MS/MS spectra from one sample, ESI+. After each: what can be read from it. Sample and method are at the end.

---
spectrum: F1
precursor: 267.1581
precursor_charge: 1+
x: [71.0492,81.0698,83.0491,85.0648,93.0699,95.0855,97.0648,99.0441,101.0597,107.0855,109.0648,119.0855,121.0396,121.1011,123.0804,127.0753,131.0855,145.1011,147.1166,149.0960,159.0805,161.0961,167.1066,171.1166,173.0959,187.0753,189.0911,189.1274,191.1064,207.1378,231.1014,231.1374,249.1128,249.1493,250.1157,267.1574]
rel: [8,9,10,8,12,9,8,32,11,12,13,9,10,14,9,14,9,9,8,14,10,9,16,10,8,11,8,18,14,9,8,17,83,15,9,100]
label: ["C4H7O+","C6H9+","C5H7O+","C5H9O+","C7H9+","C7H11+","C6H9O+","C5H7O2+","C5H9O2+","C8H11+","C7H9O+","C9H11+",null,"C9H13+","C8H11O+","C7H11O2+","C10H11+","C11H13+","C11H15+","C10H13O+",null,"C11H13O+","C10H15O2+","C13H15+ (loss of C2H8O4)","C12H13O+ (loss of C3H10O3)","C12H11O2+ (loss of C3H12O2)","C12H13O2+ (loss of C3H10O2)","C13H17O+ (loss of C2H6O3)","C12H15O2+ (loss of C3H8O2)","C13H19O2+ (loss of C2H4O2)",null,"C15H19O2+ (loss of 2 H2O)",null,"C15H21O3+ (loss of H2O)",null,"C15H23O4+ precursor"]
Call: Ion formula probably C15H23O4+. This scan alone may not settle the call. Estimated probability 0.78. Observed at 3.1 min.

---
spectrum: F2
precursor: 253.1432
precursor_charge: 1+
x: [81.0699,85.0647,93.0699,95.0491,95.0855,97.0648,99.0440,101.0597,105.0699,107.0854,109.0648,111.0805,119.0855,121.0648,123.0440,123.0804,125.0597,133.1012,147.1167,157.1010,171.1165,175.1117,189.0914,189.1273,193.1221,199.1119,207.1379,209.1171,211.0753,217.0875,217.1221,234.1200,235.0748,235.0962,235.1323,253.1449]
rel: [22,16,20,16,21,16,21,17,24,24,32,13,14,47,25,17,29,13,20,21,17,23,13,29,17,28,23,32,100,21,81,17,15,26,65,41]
label: ["C6H9+","C5H9O+","C7H9+","C6H7O+","C7H11+","C6H9O+","C5H7O2+","C5H9O2+","C8H9+","C8H11+","C7H9O+","C7H11O+","C9H11+","C8H9O+","C7H7O2+","C8H11O+","C7H9O2+","C10H13+","C11H15+","C12H13+ (loss of C2H8O4)","C13H15+ (loss of CH6O4)","C12H15O+ (loss of C2H6O3)","C12H13O2+ (loss of C2H8O2)","C13H17O+ (loss of CH2O2 + H2O)","C12H17O2+ (loss of C2H4O2)","C14H15O+ (loss of 3 H2O)","C13H19O2+ (loss of CH2O2)","C12H17O3+ (loss of C2H4O)",null,null,"C14H17O2+ (loss of 2 H2O)",null,null,null,"C14H19O3+ (loss of H2O)","C14H21O4+ precursor"]
Call: Ion formula C14H21O4+; adduct and structure open. Estimated probability 0.99. Observed at 3.0 min.

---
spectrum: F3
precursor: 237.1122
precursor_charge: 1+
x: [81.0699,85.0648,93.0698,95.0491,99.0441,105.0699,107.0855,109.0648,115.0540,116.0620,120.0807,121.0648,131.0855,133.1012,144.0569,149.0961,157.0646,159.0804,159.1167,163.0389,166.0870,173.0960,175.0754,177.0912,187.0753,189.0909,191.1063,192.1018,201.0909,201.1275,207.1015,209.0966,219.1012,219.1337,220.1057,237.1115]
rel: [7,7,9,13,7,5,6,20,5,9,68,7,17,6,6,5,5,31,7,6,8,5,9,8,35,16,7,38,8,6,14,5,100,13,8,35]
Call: Precursor loses H2O to 219.1012, CH2O to 207.1015. Small ions: 159.1167 C12H15+, 149.0961 C10H13O+, 133.1012 C10H13+, 131.0855 C10H11+, 121.0648 C8H9O+, 120.0807 C8H10N+, 115.0540 C9H7+, 109.0648 C7H9O+, 107.0855 C8H11+, 105.0699 C8H9+, 99.0441 C5H7O2+, 95.0491 C6H7O+, 93.0698 C7H9+, 85.0648 C5H9O+, 81.0699 C6H9+. Observed at 3.0 min.

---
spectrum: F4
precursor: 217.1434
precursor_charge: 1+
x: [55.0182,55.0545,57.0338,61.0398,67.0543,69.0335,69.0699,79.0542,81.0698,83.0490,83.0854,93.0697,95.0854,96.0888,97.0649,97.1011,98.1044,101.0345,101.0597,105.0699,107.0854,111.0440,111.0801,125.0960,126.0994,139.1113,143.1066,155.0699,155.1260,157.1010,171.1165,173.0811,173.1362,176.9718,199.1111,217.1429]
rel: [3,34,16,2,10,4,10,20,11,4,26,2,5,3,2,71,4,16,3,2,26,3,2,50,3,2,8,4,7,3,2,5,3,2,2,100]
label: ["C3H3O+","C4H7+","C3H5O+",null,"C5H7+","C4H5O+","C5H9+","C6H7+","C6H9+","C5H7O+","C6H11+",null,"C7H11+",null,null,"C7H13+",null,null,"C5H9O2+",null,"C8H11+",null,null,"C8H13O+ (loss of C3H8O3)",null,null,"C8H15O2+ (loss of C3H6O2)","C8H11O3+ (loss of C3H10O)",null,null,null,"C8H13O4+ (loss of C3H8)",null,null,null,"C11H21O4+ precursor"]
Call: A weak lead: MG 8:0;O, C11H22O5, [M+H-H2O]+. Estimated probability 0.77. Observed at 2.9 min.

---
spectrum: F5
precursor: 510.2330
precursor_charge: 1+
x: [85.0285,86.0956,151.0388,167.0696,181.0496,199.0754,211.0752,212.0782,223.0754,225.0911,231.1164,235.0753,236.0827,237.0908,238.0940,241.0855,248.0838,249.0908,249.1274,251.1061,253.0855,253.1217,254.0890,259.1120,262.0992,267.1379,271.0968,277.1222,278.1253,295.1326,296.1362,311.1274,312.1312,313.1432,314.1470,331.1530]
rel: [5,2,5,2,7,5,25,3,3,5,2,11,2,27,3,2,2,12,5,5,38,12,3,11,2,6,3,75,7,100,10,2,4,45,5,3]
label: ["C4H5O2+",null,"C8H7O3+",null,"C9H9O4+","C13H11O2+","C14H11O2+",null,null,"C15H13O2+",null,"C16H11O2+",null,"C16H13O2+",null,null,null,"C17H13O2+","C18H17O+","C17H15O2+","C16H13O3+","C17H17O2+",null,"C19H15O+",null,"C18H19O2+",null,"C19H17O2+",null,null,null,null,null,"C19H21O4+",null,null]
Call: Likely formula C25H32O10 ([M+NH4]+, ion C25H36NO10+). Estimated probability 1.00. Observed at 3.1 min.

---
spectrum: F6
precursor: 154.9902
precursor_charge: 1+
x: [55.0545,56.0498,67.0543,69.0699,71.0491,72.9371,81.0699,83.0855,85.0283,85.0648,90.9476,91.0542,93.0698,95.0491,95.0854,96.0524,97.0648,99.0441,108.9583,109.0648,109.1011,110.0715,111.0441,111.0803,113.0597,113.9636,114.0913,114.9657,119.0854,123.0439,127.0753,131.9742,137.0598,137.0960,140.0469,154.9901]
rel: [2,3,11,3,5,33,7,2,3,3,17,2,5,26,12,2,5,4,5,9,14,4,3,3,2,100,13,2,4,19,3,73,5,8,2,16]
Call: Likely iron adduct ion: FeC4H7N2O+. Estimated probability 0.89. Observed at 3.0 min.

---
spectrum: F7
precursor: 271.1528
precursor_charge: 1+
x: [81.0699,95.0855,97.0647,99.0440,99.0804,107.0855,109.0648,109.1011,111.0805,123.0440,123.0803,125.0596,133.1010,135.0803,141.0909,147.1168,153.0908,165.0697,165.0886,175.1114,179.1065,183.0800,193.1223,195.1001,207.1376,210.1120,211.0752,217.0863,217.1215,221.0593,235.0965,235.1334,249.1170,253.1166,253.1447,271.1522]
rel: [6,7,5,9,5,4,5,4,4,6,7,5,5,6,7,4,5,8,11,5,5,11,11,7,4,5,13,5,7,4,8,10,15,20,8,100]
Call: Precursor loses 3 H2O to 217.1215, CH2O2 + H2O to 207.1376, C6H10O5 to 109.1011. Small ions: 147.1168 C11H15+, 141.0909 C8H13O2+, 135.0803 C9H11O+, 133.1010 C10H13+, 125.0596 C7H9O2+, 123.0803 C8H11O+, 123.0440 C7H7O2+, 111.0805 C7H11O+, 109.1011 C8H13+, 109.0648 C7H9O+, 107.0855 C8H11+, 99.0804 C6H11O+, 99.0440 C5H7O2+, 97.0647 C6H9O+, 95.0855 C7H11+, 81.0699 C6H9+. Observed at 3.1 min.

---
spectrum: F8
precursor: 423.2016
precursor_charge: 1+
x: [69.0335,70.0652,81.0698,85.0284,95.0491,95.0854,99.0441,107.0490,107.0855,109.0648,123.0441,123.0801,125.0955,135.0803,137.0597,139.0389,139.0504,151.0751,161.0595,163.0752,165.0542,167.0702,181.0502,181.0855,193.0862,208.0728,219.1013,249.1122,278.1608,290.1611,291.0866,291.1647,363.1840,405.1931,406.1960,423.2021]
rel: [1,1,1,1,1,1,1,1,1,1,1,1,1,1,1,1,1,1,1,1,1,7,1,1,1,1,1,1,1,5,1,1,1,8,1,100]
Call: Small ions: 139.0504 C6H7N2O2+, 139.0389 C7H7O3+, 135.0803 C9H11O+, 123.0801 C8H11O+, 123.0441 C7H7O2+, 109.0648 C7H9O+, 107.0855 C8H11+, 107.0490 C7H7O+, 99.0441 C5H7O2+, 95.0854 C7H11+, 95.0491 C6H7O+, 85.0284 C4H5O2+, 81.0698 C6H9+, 70.0652 C4H8N+, 69.0335 C4H5O+. Observed at 3.0 min.

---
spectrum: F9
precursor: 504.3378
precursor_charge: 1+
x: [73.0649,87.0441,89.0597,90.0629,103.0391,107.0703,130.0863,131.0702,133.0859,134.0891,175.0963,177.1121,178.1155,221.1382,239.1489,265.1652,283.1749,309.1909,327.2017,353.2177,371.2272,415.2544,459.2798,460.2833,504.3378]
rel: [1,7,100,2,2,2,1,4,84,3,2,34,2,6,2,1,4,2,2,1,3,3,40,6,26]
label: [null,"C4H7O2+","C4H9O2+",null,null,null,null,null,"C6H13O3+",null,null,"C8H17O4+",null,"C10H21O5+",null,null,null,null,null,null,null,null,"C20H43O11+ (loss of C2H7N)",null,"C22H50NO11+ precursor"]
Call: Tentatively CCOCCOCCOCCOCCOCCOCCOCCOCCOCCOCCO (C22H46O11, [M+NH4]+). Likely class: Organooxygen compounds. Estimated probability 0.64. Observed at 3.0 min.
Ranked candidates for C22H46O11 [M+NH4]+: 64% CCOCCOCCOCCOCCOCCOCCOCCOCCOCCOCCO; 3% OCCOCCOCCOCCOCCCCOCCOCCOCCOCCOCCO; 33% something else

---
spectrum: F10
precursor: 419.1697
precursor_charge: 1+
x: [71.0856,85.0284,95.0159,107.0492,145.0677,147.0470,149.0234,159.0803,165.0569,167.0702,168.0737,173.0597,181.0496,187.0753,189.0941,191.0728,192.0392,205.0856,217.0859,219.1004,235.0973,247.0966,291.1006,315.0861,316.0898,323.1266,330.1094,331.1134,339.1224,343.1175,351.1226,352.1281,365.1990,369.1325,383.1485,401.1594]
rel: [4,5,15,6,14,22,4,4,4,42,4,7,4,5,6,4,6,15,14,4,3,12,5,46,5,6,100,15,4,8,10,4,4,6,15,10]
label: ["C5H11+","C4H5O2+",null,"C7H7O+",null,null,null,null,null,"C9H11O3+",null,"C11H9O2+",null,"C12H11O2+",null,null,null,"C12H13O3+","C13H13O3+",null,null,"C14H15O4+","C19H15O3+","C17H15O6+",null,"C20H19O4+ (loss of C2H8O4)","C18H18O6+•",null,"C20H19O5+ (loss of C2H8O3)","C19H19O6+ (loss of C3H8O2)","C21H19O5+ (loss of CH8O3)",null,null,"C21H21O6+ (loss of CH6O2)","C22H23O6+ (loss of 2 H2O)","C22H25O7+ (loss of H2O)"]
Call: Likely syringaresinol, COc1cc(C2OCC3C(c4cc(OC)c(O)c(OC)c4)OCC23)cc(OC)c1O or a close isomer (C22H26O8, [M+H]+). Estimated probability 0.78. Observed at 3.0 min.
Ranked candidates for C22H26O8 [M+H]+: 42% syringaresinol, COc1cc(C2OCC3C(c4cc(OC)c(O)c(OC)c4)OCC23)cc(OC)c1O; 58% something else

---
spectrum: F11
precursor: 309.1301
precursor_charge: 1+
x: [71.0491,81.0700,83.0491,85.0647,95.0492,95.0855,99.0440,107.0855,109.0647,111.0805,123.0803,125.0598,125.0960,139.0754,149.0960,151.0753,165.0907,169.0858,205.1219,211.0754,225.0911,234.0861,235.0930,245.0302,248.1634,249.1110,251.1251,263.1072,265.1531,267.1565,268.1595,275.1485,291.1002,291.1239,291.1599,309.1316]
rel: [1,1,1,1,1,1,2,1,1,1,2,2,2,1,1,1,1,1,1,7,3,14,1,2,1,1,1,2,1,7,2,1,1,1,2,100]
label: ["C4H7O+","C6H9+","C5H7O+","C5H9O+","C6H7O+","C7H11+","C5H7O2+","C8H11+","C7H9O+","C7H11O+","C8H11O+","C7H9O2+","C8H13O+","C8H11O2+","C10H13O+","C9H11O2+","C10H13O2+","C9H13O3+","C13H17O2+",null,null,"C11H15NaO4+•","C11H16NaO4+ (loss of C3H6O2)",null,null,null,"C12H20NaO4+ (loss of C2H2O2)",null,null,null,null,null,null,null,null,"C14H22NaO6+ precursor"]
Call: Ion formula probably C14H22NaO6+. This scan alone may not settle the call. Estimated probability 0.81. Observed at 2.9 min.

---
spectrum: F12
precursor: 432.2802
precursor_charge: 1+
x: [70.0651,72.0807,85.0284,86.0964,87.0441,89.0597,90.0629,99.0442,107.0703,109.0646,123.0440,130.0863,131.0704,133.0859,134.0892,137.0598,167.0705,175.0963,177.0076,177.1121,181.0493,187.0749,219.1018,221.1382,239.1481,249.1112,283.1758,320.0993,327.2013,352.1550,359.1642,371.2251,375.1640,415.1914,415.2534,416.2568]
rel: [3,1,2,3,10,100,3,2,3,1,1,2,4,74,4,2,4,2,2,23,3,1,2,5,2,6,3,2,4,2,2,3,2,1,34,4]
label: [null,null,null,null,"C4H7O2+","C4H9O2+ (*CCOCCO)",null,null,null,null,null,null,null,"C6H13O3+ (*CCOCCOCCO)",null,null,null,null,null,"C8H17O4+ (*CCOCCOCCOCCO)",null,null,null,"C10H21O5+ (*CCOCCOCCOCCOCCO)",null,null,null,null,null,null,null,null,null,null,"C18H39O10+ (loss of NH3)",null]
Call: [M+NH4]+ of C18H38O10, probably Nonaethylene glycol, OCCOCCOCCOCCOCCOCCOCCOCCOCCO. Likely class: Organooxygen compounds. Estimated probability 0.86. Observed at 2.9 min.
Ranked candidates for C18H38O10 [M+NH4]+: 86% Nonaethylene glycol, OCCOCCOCCOCCOCCOCCOCCOCCOCCO; 14% something else

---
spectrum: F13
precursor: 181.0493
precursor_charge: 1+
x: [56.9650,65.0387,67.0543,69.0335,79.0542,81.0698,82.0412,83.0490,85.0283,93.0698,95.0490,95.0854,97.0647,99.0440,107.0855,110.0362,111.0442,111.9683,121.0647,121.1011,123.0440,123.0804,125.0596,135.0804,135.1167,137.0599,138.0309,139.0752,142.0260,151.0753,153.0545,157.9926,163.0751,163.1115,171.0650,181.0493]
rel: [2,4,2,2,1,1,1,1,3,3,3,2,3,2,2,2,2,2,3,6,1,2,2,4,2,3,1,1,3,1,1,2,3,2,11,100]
label: [null,"C5H5+","C5H7+","C4H5O+","C6H7+","C6H9+ (loss of C3O4)",null,"C5H7O+ (loss of C4H2O3)","C4H5O2+ (loss of C5H4O2)","C7H9+ (loss of C2O4)","C6H7O+ (loss of C3H2O3)",null,"C6H9O+ (loss of C3O3)","C5H7O2+ (loss of C4H2O2)",null,"C6H6O2+•","C6H7O2+ (loss of C3H2O2)",null,null,null,"C7H7O2+ (loss of C2H2O2)",null,"C7H9O2+ (loss of C2O2)",null,null,"C8H9O2+ (loss of CO2)","C7H6O3+•",null,"C6H6O4+•",null,"C8H9O3+ (loss of CO)",null,null,null,null,"C9H9O4+ precursor"]
Call: Tentatively Syringic acid, COc1cc(C(=O)O)cc(OC)c1O (C9H10O5, [M+H-H2O]+). Estimated probability 0.55. Observed at 3.0 min.
Ranked candidates for C9H10O5 [M+H-H2O]+: 55% Syringic acid, COc1cc(C(=O)O)cc(OC)c1O; 5% 3-Hydroxy-4,5-dimethoxybenzoic acid, COc1cc(C(=O)O)cc(O)c1OC; 40% something else

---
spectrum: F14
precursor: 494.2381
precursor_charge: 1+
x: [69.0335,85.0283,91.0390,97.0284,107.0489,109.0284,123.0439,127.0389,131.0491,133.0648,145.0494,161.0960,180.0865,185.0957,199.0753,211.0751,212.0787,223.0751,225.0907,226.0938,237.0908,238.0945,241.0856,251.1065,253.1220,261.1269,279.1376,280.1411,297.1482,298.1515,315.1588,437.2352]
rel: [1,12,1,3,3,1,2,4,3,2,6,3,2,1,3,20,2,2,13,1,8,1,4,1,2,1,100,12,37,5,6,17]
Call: Likely formula C25H32O9 ([M+NH4]+, ion C25H36NO9+). Some main peaks are unassigned, so the spectrum may be mixed. Observed at 3.0 min.

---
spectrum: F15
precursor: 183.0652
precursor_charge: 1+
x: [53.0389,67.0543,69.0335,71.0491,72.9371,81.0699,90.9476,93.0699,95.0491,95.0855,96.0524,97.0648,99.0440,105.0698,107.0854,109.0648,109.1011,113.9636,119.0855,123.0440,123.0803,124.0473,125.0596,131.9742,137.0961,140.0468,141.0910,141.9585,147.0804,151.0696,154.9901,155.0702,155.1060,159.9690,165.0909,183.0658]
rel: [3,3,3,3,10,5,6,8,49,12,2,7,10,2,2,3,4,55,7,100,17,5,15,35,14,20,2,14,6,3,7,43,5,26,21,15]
label: [null,null,null,null,null,"C6H9+",null,"C7H9+ (loss of C2H2O4)","C6H7O+ (loss of C3H4O3)","C7H11+ (loss of C2O4)",null,"C6H9O+ (loss of C3H2O3)","C5H7O2+ (loss of C4H4O2)",null,null,null,null,null,null,"C7H7O2+ (loss of C2H4O2)",null,null,"C7H9O2+ (loss of C2H2O2)",null,null,"C7H8O3+•",null,null,null,null,null,"C8H11O3+ (loss of CO)",null,null,null,"C9H11O4+ precursor"]
Call: Tentatively Syringaldehyde, COc1cc(C=O)cc(OC)c1O or a related isomer (C9H10O4, [M+H]+). Likely class: Phenols. Estimated probability 0.55. Observed at 3.0 min.
Ranked candidates for C9H10O4 [M+H]+: 19% Syringaldehyde, COc1cc(C=O)cc(OC)c1O; 81% something else

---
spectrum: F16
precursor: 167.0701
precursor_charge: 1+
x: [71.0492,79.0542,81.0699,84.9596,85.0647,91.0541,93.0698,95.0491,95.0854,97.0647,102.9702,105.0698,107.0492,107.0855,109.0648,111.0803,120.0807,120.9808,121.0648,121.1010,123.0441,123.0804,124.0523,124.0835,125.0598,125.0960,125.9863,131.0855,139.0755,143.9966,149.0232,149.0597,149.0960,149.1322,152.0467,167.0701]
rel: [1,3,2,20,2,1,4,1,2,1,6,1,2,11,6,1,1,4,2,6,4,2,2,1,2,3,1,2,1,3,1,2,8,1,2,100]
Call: Likely formula C9H10O3 ([M+H]+, ion C9H11O3+). Observed at 3.0 min.

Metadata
Source given for the study: built environment
Acquired on: Q Exactive
Preparation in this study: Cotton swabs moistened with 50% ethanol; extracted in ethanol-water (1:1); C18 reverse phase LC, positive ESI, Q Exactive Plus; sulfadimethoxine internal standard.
Material: metal surface swab
Method: C18 positive ESI Q Exactive Plus
Surface location: stair_handrail
Setting: teaching building
Extract: 50% ethanol
Study: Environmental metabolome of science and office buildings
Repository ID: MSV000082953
